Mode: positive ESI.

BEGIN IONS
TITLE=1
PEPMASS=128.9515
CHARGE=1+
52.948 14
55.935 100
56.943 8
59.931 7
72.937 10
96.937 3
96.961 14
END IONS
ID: Reads as inorganic or metal-containing ion.

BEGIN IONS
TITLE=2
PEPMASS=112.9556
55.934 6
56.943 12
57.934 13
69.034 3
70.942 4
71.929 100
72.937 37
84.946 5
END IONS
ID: Reads as inorganic or metal-containing ion.

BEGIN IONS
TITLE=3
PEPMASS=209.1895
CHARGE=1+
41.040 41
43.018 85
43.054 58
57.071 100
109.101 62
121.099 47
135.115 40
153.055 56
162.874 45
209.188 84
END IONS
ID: The ion is C14H25O+.

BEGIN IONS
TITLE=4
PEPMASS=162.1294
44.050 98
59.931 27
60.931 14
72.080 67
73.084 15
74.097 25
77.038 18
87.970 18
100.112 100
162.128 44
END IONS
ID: Low-mass fragments fit 100.112 C6H14N+, 72.080 C4H10N+, 44.050 C2H6N+.

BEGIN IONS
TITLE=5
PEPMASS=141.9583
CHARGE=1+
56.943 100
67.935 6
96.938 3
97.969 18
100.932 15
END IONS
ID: Reads as inorganic or metal-containing ion.

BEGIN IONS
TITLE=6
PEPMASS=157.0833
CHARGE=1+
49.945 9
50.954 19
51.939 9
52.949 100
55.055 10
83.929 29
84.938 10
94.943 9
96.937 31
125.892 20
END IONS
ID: Reads as inorganic or metal-containing ion.

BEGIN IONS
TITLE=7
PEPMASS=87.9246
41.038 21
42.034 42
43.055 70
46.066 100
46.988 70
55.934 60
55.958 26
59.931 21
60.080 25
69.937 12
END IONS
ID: Neutral losses: CO to 59.931.

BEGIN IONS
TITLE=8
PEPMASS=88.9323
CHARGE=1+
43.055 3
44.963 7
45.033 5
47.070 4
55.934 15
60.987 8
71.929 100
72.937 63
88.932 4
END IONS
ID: Reads as inorganic or metal-containing ion.

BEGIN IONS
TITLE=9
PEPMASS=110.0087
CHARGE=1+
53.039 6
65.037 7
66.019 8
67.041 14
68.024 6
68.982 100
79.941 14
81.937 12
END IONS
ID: Reads as inorganic or metal-containing ion.

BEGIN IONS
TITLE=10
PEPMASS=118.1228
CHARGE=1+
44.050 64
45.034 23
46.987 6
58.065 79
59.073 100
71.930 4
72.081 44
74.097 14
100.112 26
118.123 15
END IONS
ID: Neutral losses: H2O to 100.112, C2H6O to 72.081. Likely N,N-Diethylethanolamine, CCN(CC)CCO (C6H15NO, [M+H]+). Class: Organonitrogen compounds.
Candidates for C6H15NO [M+H]+, with the chance of each: N,N-Diethylethanolamine, CCN(CC)CCO: 80% | not listed: 20%

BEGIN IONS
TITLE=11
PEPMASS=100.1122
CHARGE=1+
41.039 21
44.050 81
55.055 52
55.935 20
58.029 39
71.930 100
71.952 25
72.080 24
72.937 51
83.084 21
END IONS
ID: Neutral losses: C2H4 to 72.080, C2H7N to 55.055, C4H8 to 44.050, C3H9N to 41.039. Likely formula C6H13N ([M+H]+, ion C6H14N+).

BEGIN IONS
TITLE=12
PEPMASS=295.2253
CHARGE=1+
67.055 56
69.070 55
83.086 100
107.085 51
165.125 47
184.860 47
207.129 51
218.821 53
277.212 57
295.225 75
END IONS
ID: Ion formula probably C18H31O3+. Some main peaks are unassigned, so the spectrum may be mixed.

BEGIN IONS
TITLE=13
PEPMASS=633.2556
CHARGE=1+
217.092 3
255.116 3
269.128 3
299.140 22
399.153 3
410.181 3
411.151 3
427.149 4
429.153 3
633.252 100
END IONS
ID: Candidate ion formulas, none certain: C33H37N4O9+ (92% of fragment height).

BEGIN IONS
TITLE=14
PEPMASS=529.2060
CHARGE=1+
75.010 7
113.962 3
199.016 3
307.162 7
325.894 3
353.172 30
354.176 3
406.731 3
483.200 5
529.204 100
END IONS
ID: Neutral losses: CH2O2 to 483.200, C6H8O6 to 353.172.

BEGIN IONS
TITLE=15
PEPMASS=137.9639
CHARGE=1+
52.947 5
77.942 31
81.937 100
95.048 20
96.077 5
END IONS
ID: Reads as inorganic or metal-containing ion.

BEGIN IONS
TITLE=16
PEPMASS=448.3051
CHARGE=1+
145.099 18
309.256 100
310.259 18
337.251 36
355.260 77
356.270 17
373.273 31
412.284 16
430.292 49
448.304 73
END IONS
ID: Neutral losses: H2O to 430.292, 2 H2O to 412.284, C2H5NO2 to 373.273. Likely formula C26H41NO5 ([M+H]+, ion C26H42NO5+). Class: Steroids and steroid derivatives.
Candidates for C26H41NO5 [M+H]+, with the chance of each: CC(CCC(=O)NCC(=O)O)C1CCC2C3CCC4CC(O)CCC4(C)C3CC(=O)C12C (in silico): 16% | not listed: 84%

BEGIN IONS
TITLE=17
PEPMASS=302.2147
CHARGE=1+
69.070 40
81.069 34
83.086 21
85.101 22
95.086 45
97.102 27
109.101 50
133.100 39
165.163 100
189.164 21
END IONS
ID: Ion formula probably C16H32NO2S+.

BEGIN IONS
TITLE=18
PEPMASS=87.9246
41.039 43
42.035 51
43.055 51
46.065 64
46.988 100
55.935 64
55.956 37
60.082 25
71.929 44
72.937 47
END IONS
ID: Reads as inorganic or metal-containing ion.

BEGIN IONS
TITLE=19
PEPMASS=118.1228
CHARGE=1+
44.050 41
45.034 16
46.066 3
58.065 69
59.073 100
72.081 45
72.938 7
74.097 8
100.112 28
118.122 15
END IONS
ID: Neutral losses: H2O to 100.112, C2H6O to 72.081. Likely N,N-Diethylethanolamine, CCN(CC)CCO (C6H15NO, [M+H]+).
Candidates for C6H15NO [M+H]+, with the chance of each: N,N-Diethylethanolamine, CCN(CC)CCO: 80% | not listed: 20%

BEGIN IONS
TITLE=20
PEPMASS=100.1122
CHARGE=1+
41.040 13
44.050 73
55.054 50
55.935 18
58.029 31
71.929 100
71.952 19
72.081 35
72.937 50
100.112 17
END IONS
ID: Neutral losses: C2H4 to 72.081, C2H7N to 55.054, C4H8 to 44.050, C3H9N to 41.040. Likely formula C6H13N ([M+H]+, ion C6H14N+).

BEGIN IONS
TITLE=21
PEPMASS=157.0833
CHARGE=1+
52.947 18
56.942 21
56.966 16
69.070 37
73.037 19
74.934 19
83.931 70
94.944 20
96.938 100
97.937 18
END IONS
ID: No annotation.

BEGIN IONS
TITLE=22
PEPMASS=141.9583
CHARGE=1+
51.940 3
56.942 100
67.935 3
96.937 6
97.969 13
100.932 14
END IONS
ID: Reads as inorganic or metal-containing ion.

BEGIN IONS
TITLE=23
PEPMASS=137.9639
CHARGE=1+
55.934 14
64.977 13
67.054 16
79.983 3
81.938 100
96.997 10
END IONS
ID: Reads as inorganic or metal-containing ion.

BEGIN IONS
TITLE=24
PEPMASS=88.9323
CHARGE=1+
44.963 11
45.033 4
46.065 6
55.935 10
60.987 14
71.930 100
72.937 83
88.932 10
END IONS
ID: Reads as inorganic or metal-containing ion.

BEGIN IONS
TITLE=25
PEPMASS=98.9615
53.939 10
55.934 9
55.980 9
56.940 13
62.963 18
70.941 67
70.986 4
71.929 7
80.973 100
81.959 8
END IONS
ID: Reads as inorganic or metal-containing ion.

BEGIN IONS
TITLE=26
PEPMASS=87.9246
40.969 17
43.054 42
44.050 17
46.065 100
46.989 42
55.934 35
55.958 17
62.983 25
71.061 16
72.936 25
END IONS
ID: Unassigned.

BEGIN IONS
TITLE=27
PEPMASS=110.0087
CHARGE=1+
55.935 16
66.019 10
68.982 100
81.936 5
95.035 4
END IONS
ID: Reads as inorganic or metal-containing ion.

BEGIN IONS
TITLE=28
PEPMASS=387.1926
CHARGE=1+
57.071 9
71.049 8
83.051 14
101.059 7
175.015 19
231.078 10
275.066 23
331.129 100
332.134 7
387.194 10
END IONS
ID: Neutral losses: C4H8 to 331.129. Ion formula probably C21H27N2O5+.

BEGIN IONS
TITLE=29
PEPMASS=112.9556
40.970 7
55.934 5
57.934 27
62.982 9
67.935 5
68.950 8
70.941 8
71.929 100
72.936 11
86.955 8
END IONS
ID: Reads as inorganic or metal-containing ion.

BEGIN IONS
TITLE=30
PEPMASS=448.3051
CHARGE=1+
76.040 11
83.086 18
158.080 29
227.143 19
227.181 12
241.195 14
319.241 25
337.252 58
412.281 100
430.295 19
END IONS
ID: Neutral losses: H2O to 430.295. The ion is C26H42NO5+. Class: Steroids and steroid derivatives.

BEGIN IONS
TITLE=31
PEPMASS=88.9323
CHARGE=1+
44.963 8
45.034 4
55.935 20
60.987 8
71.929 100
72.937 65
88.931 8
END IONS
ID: Reads as inorganic or metal-containing ion.

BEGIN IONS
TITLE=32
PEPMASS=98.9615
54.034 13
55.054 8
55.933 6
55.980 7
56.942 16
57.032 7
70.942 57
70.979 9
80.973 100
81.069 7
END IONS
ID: Reads as inorganic or metal-containing ion.

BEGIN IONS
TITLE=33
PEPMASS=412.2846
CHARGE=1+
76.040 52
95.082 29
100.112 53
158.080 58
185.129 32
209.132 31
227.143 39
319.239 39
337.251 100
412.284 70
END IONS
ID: Neutral losses: C2H5NO2 to 337.251. Likely formula C26H41NO5 ([M+H-2H2O]+, ion C26H38NO3+).

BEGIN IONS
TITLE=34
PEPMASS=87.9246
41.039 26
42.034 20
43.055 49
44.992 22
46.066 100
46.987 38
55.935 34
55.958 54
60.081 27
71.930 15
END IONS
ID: No confident match or formula.

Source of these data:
Organism: Homo sapiens
Acquired on: 6545 Q-TOF LC/MS
Study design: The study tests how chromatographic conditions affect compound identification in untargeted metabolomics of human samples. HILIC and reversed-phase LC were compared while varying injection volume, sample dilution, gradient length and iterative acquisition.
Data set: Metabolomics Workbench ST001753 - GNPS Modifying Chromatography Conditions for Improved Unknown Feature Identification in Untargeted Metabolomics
